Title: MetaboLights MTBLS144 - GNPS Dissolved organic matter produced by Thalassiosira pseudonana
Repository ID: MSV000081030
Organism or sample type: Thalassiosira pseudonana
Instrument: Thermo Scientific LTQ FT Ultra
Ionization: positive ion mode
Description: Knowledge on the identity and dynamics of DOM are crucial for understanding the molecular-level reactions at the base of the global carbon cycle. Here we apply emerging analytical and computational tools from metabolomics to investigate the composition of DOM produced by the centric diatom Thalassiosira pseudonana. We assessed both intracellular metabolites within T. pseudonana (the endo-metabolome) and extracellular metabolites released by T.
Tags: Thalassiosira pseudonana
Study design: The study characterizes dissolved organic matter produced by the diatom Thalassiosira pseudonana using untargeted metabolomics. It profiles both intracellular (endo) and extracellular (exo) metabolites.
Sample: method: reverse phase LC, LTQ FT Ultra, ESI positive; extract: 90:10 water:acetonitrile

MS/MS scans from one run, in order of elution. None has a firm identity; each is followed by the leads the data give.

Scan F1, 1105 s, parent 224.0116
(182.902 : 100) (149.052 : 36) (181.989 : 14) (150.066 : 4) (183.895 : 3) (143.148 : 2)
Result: Likely inorganic or metal-containing ion.

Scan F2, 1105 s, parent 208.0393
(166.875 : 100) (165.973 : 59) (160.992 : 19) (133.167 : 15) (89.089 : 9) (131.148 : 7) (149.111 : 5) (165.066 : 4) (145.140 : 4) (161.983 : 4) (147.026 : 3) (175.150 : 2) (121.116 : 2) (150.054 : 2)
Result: Likely inorganic or metal-containing ion. A better scan would help confirm this.

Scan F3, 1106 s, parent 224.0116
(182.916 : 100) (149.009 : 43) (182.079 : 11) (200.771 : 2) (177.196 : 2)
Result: Likely inorganic or metal-containing ion. A better scan would help confirm this.
